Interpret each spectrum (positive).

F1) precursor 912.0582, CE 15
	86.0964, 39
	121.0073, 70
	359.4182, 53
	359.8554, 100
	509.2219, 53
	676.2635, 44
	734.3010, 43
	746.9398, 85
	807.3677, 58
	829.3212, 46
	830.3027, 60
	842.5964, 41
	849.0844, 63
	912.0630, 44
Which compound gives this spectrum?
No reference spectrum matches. No formula scored well. Fragments with one fitting formula: 86.0964 C5H12N+. The spectrum may be mixed. Elutes at 10.4 min.

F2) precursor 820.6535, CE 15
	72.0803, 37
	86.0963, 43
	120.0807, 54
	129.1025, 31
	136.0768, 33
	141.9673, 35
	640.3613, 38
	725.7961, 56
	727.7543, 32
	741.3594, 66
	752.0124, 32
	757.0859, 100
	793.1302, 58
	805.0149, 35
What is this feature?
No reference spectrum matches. No formula scored well. Fragments with one fitting formula: 86.0963 C5H12N+, 72.0803 C4H10N+. The spectrum may be mixed. Elutes at 9.8 min.

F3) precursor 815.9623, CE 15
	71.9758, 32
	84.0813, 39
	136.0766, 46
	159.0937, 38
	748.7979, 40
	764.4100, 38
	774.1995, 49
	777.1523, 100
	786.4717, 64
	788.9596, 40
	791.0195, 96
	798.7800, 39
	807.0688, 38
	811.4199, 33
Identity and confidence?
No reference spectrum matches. No formula scored well. Fragments with one fitting formula: 84.0813 C5H10N+. The spectrum may be mixed. Elutes at 9.8 min.

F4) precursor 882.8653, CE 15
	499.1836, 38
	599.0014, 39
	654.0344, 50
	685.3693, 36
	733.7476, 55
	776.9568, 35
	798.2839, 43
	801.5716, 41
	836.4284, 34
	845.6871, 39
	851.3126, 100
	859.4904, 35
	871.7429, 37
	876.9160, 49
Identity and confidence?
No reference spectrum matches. No formula scored well. The spectrum may be mixed. Elutes at 10.3 min.

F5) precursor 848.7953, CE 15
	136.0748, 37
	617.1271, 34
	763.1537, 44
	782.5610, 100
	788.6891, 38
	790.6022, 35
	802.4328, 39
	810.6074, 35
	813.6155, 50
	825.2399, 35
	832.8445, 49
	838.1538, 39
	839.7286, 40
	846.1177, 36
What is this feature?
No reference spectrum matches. No formula scored well. The spectrum may be mixed. Elutes at 9.6 min.

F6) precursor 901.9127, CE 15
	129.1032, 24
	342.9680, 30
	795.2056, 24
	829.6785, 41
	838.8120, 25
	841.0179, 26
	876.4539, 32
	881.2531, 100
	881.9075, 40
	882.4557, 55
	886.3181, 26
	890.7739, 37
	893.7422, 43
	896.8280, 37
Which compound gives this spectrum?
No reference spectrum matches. No formula scored well. Precursor loses HF to 881.9075. The spectrum may be mixed. Elutes at 10.3 min.

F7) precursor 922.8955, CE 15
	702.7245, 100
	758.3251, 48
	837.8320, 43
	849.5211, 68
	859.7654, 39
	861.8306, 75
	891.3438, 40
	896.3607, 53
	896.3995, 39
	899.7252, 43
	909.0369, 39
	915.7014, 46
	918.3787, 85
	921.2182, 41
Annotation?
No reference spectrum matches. No formula scored well. The spectrum may be mixed. Elutes at 9.9 min.

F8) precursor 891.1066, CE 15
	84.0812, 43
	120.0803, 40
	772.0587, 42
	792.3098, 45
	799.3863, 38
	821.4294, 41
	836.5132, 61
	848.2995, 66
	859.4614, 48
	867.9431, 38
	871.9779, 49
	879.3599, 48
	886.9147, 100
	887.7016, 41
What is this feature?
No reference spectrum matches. No formula scored well. Fragments with one fitting formula: 84.0812 C5H10N+. The spectrum may be mixed. Elutes at 9.5 min.

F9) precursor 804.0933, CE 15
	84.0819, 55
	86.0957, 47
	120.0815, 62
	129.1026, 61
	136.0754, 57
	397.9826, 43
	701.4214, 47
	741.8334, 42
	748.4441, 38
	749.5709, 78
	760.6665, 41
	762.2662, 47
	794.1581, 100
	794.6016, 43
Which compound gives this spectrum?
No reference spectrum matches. No formula scored well. Fragments with one fitting formula: 86.0957 C5H12N+, 84.0819 C5H10N+. The spectrum may be mixed. Elutes at 8.9 min.

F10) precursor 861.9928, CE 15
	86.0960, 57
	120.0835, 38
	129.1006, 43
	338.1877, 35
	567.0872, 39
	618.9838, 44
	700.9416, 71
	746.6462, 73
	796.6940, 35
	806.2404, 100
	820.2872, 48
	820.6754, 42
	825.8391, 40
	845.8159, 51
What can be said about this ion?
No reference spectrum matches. No formula scored well. Fragments with one fitting formula: 86.0960 C5H12N+. The spectrum may be mixed. Elutes at 10.5 min.

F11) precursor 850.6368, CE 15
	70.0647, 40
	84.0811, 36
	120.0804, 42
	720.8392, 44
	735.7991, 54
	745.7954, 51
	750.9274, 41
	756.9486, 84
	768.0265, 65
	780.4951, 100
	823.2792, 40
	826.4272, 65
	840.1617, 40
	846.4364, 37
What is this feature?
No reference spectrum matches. No formula scored well. Fragments with one fitting formula: 84.0811 C5H10N+, 70.0647 C4H8N+. The spectrum may be mixed. Elutes at 9.9 min.

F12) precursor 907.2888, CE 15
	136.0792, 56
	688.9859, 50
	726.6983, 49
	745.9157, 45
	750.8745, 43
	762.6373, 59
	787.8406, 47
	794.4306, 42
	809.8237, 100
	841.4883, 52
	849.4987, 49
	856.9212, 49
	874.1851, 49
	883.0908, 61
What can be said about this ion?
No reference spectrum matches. No formula scored well. The spectrum may be mixed. Elutes at 10.2 min.

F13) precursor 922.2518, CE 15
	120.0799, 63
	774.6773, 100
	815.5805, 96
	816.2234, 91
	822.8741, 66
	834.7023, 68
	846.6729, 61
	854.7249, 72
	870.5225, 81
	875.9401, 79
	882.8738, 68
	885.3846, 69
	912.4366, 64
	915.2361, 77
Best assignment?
The ion is C31H55N7O17P3S+. A better scan would help confirm this. Some main peaks are unassigned, so the spectrum may be mixed. The spectrum may be mixed. Elutes at 9.0 min.

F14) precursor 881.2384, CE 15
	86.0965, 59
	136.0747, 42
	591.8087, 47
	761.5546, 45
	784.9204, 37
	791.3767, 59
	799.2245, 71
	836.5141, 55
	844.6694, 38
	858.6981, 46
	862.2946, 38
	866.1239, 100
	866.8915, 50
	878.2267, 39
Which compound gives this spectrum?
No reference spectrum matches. No formula scored well. Fragments with one fitting formula: 86.0965 C5H12N+. The spectrum may be mixed. Elutes at 10.0 min.

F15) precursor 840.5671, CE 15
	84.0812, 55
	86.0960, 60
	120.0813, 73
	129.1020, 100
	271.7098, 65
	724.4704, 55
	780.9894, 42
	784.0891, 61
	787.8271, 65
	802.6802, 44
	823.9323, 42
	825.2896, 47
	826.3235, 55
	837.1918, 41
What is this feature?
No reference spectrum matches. No formula scored well. Fragments with one fitting formula: 86.0960 C5H12N+, 84.0812 C5H10N+. The spectrum may be mixed. Elutes at 9.3 min.

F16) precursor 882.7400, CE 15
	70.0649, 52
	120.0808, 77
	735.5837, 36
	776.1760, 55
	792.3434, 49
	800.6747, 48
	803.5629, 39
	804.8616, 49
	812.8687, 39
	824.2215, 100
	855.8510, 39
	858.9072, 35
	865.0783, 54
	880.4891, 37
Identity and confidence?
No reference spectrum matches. No formula scored well. Fragments with one fitting formula: 70.0649 C4H8N+. The spectrum may be mixed. Elutes at 9.6 min.

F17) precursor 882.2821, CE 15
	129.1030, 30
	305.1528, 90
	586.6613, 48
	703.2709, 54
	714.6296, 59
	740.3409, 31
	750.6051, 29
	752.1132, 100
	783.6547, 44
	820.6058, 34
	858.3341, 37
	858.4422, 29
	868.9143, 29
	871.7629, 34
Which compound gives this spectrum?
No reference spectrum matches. No formula scored well. The spectrum may be mixed. Elutes at 10.3 min.

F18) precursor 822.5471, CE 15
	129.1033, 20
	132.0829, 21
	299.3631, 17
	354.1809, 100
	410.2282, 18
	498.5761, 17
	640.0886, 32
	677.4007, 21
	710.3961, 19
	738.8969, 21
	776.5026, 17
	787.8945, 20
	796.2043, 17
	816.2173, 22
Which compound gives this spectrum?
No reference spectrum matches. No formula scored well. The spectrum may be mixed. Elutes at 10.4 min.

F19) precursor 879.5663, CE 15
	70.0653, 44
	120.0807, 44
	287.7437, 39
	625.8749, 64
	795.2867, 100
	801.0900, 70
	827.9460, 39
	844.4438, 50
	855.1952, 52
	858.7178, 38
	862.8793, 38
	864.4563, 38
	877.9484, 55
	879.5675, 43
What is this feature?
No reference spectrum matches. No formula scored well. Fragments with one fitting formula: 70.0653 C4H8N+. The spectrum may be mixed. Elutes at 9.8 min.

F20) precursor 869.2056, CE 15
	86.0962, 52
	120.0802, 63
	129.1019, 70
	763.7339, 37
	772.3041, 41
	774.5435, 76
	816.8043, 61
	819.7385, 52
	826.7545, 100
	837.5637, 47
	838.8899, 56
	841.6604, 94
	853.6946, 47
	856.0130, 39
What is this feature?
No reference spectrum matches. No formula scored well. Fragments with one fitting formula: 86.0962 C5H12N+. The spectrum may be mixed. Elutes at 9.1 min.

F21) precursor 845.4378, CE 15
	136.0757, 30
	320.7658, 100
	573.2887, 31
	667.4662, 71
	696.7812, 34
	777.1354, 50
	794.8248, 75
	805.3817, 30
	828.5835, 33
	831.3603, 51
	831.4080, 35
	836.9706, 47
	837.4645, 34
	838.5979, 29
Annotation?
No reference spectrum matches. No formula scored well. The spectrum may be mixed. Elutes at 10.4 min.

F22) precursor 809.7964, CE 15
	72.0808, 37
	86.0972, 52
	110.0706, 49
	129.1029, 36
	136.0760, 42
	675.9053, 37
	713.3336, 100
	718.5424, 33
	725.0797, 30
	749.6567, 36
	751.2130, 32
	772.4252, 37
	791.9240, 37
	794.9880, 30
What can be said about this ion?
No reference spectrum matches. No formula scored well. Fragments with one fitting formula: 86.0972 C5H12N+, 72.0808 C4H10N+. The spectrum may be mixed. Elutes at 9.3 min.

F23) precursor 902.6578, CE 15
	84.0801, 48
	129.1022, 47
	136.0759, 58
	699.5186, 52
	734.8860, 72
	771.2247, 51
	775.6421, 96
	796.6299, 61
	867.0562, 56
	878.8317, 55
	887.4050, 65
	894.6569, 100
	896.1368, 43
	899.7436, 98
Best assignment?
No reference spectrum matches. No formula scored well. Fragments with one fitting formula: 84.0801 C5H10N+. The spectrum may be mixed. Elutes at 9.7 min.

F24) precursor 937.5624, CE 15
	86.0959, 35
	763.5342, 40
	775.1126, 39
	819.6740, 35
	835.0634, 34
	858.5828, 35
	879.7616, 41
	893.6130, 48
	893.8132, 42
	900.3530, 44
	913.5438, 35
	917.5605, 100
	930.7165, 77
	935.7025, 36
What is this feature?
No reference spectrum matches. No formula scored well. Precursor loses HF to 917.5605. Fragments with one fitting formula: 86.0959 C5H12N+. The spectrum may be mixed. Elutes at 9.6 min.

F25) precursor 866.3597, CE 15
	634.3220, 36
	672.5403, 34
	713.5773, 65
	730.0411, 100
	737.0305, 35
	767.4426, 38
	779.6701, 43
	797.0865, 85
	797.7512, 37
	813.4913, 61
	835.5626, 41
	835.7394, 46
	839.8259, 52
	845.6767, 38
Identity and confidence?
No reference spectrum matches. No formula scored well. The spectrum may be mixed. Elutes at 10.0 min.

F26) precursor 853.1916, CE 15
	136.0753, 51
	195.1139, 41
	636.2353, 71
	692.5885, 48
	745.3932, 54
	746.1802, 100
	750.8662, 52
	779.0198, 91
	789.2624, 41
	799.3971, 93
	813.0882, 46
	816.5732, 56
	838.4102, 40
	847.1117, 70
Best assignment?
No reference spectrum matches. No formula scored well. The spectrum may be mixed. Elutes at 10.3 min.

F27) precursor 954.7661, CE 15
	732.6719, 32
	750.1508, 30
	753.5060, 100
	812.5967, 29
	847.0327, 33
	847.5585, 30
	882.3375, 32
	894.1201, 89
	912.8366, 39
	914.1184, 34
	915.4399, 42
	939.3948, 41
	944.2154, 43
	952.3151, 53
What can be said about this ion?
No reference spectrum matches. No formula scored well. The spectrum may be mixed. Elutes at 10.3 min.

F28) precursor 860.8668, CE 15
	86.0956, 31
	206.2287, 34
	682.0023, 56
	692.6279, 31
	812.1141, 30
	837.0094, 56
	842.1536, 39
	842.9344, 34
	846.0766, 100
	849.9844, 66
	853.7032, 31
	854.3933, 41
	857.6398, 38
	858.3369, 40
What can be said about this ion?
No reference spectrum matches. No formula scored well. Fragments with one fitting formula: 86.0956 C5H12N+. The spectrum may be mixed. Elutes at 10.0 min.

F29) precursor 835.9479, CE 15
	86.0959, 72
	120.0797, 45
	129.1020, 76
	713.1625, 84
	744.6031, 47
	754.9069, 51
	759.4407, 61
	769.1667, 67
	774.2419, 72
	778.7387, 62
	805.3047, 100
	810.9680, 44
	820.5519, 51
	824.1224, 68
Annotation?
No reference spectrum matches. No formula scored well. Fragments with one fitting formula: 86.0959 C5H12N+. The spectrum may be mixed. Elutes at 9.1 min.

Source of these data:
Instrument: Waters SYNAPT G2-S
